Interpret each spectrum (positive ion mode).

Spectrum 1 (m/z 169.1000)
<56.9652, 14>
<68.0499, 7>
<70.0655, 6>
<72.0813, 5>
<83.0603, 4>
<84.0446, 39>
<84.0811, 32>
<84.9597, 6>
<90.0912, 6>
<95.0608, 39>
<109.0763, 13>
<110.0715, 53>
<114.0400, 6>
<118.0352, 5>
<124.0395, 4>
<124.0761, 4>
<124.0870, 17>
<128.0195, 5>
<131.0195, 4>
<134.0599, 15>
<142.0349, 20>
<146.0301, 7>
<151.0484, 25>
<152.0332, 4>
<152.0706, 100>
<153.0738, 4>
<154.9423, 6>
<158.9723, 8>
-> Low-mass fragments fit 90.0912 C4H12NO+. Formula: undetermined. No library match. RT 0.2 min.

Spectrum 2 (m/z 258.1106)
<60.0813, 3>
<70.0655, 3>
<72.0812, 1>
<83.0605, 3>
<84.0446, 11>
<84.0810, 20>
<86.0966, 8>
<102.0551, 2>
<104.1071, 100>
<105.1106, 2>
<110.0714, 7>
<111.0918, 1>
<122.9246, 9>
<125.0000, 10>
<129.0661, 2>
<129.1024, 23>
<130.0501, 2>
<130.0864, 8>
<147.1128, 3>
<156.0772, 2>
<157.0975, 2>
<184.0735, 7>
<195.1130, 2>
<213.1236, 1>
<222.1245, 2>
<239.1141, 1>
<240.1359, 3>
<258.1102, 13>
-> Low-mass fragments fit 130.0864 C6H12NO2+, 129.1024 C6H13N2O+, 110.0714 C5H8N3+, 104.1071 C5H14NO+, 86.0966 C5H12N+, 84.0810 C5H10N+, 84.0446 C4H6NO+. Possible markers: 104.1071 (choline), 84.0810 (lysine or pipecolate immonium). Ranked ion formulas (unconfirmed): C8H21NO6P+ 0.12. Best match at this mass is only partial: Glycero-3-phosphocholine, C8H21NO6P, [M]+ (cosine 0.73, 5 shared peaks). RT 0.2 min.

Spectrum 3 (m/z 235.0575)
<60.0449, 33> "C2H6NO+"
<70.0655, 12> "C4H8N+"
<72.0811, 7> "C4H10N+"
<74.0605, 20> "C3H8NO+"
<84.0446, 18> "C4H6NO+"
<84.0810, 48> "C5H10N+"
<84.9601, 10>
<86.0967, 15> "C5H12N+"
<98.9755, 11>
<102.0551, 6> "C4H8NO2+"
<106.0500, 6>
<110.0713, 13> "C5H8N3+"
<116.9858, 7> "C4H2KN2+"
<129.1024, 25> "C6H13N2O+"
<130.0506, 12>
<130.0865, 16>
<136.0761, 6>
<144.9809, 9>
<147.1130, 11>
<148.0608, 17>
<158.9968, 6>
<162.9921, 11>
<175.0244, 14> "C5H9KN2NaO+"
<193.0352, 16> "C5H11KN2NaO2+"
<207.0183, 20>
<217.0828, 6>
<225.0290, 16>
<235.0574, 100> "C6H13KN4NaO2+ precursor"
-> Ion formula probably C6H13KN4NaO2+. This ion alone may not settle the call. Confidence 0.86. RT 0.2 min.

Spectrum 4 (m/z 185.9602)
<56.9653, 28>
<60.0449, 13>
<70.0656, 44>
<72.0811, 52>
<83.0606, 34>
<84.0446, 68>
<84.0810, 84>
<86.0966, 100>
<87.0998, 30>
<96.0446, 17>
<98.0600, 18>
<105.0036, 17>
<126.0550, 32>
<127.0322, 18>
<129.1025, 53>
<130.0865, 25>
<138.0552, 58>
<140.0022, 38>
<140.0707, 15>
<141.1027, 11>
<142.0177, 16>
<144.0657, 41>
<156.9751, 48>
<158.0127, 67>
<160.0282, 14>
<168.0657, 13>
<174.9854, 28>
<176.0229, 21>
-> Formula: undetermined. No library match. RT 0.3 min.

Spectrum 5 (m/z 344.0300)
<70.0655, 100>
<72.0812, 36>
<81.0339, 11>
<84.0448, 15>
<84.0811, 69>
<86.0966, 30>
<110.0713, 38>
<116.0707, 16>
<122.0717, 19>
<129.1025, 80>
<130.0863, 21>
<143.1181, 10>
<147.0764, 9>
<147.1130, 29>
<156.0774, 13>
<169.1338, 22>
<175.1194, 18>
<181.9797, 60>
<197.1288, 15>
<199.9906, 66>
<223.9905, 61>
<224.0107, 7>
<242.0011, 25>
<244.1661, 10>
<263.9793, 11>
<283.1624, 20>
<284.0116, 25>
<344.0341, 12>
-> Low-mass fragments fit 143.1181 C7H15N2O+, 130.0863 C6H12NO2+, 129.1025 C6H13N2O+, 122.0717 C6H8N3+, 116.0707 C5H10NO2+, 110.0713 C5H8N3+, 86.0966 C5H12N+, 84.0811 C5H10N+, 84.0448 C4H6NO+, 81.0339 C5H5O+, 72.0812 C4H10N+, 70.0655 C4H8N+. Possible markers: 110.0713 (histidine immonium), 86.0966 (leucine or isoleucine immonium), 84.0811 (lysine or pipecolate immonium). Formula: undetermined. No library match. RT 0.3 min.

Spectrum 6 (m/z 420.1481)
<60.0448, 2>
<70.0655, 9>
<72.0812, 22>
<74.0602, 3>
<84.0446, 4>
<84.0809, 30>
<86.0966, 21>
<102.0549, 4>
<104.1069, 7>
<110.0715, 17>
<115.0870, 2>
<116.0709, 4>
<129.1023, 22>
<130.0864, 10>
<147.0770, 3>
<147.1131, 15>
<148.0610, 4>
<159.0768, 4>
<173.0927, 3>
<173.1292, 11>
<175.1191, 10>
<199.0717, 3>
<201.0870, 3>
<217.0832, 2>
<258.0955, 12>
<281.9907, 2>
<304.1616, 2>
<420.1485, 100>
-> Losses from the precursor: C6H10O5 to 258.0955. Low-mass fragments fit 173.0927 C7H13N2O3+, 159.0768 C6H11N2O3+, 147.1131 C6H15N2O2+, 147.0770 C5H11N2O3+, 130.0864 C6H12NO2+, 129.1023 C6H13N2O+, 116.0709 C5H10NO2+, 115.0870 C5H11N2O+, 110.0715 C5H8N3+, 104.1069 C5H14NO+, 102.0549 C4H8NO2+, 86.0966 C5H12N+, 84.0809 C5H10N+, 84.0446 C4H6NO+, 74.0602 C3H8NO+, 72.0812 C4H10N+, 70.0655 C4H8N+, 60.0448 C2H6NO+. Possible markers: 110.0715 (histidine immonium), 104.1069 (choline), 86.0966 (leucine or isoleucine immonium). Formula: undetermined. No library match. RT 0.3 min.

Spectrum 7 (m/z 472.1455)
<70.0655, 60> "C4H8N+"
<72.0812, 22> "C4H10N+"
<84.0447, 9> "C4H6NO+"
<84.0810, 50> "C5H10N+"
<86.0966, 23> "C5H12N+"
<110.0715, 36> "C5H8N3+"
<116.0708, 3> "C5H10NO2+"
<129.0660, 5> "C5H9N2O2+"
<129.1024, 39> "C6H13N2O+"
<130.0865, 21> "C6H12NO2+"
<130.1048, 3>
<136.0615, 8>
<147.1125, 25> "C6H15N2O2+"
<156.0770, 14> "C6H10N3O2+"
<198.0056, 4>
<244.1652, 32> "C11H22N3O3+"
<301.1872, 4> "C13H25N4O4+"
<472.1443, 100> "C17H31KN5O4S2+ precursor"
-> C17H31KN5O4S2+; most likely C17H31N5O4S2 as [M+K]+. No structure assigned. This ion alone may not settle the call. Confidence 0.74. RT 0.3 min.

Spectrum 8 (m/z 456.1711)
<70.0655, 9> "C4H8N+"
<72.0811, 2> "C4H10N+"
<72.8755, 1>
<81.0333, 1> "C5H5O+"
<84.0808, 6> "C5H10N+"
<86.0965, 6> "C5H12N+"
<91.9268, 1>
<110.0715, 21> "C5H8N3+"
<115.0861, 1> "C5H11N2O+"
<129.1025, 2> "C6H13N2O+"
<148.8323, 1>
<156.0771, 6> "C6H10N3O2+"
<169.0969, 2> "C8H13N2O2+"
<175.1190, 3> "C6H15N4O2+"
<209.1380, 2> "C8H18N4NaO+"
<234.2835, 1>
<244.1660, 2> "C11H22N3O3+"
<279.1794, 14> "C12H24N4NaO2+"
<311.1530, 1>
<345.1419, 2> "C14H25N4O2S2+"
<372.1999, 2>
<390.2105, 9> "C17H29N5NaO4+"
<438.1610, 2> "C17H29N5NaO3S2+"
<456.1710, 100> "C17H31N5NaO4S2+ precursor"
-> C17H31N5NaO4S2+; most likely C17H31N5O4S2 as [M+Na]+. No structure assigned. This ion alone may not settle the call. Confidence 0.81. RT 0.3 min.

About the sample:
Species: Mus musculus
MS platform: Q Exactive
Study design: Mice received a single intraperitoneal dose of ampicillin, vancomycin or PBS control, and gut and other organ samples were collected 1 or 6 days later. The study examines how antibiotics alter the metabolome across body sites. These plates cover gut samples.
Material: caecum
Extract: methanol-water (1:1)
Method: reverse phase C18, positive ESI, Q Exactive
Project: ABX 3D Mouse Plates 1-16
Keywords: 3DMouse
Accession: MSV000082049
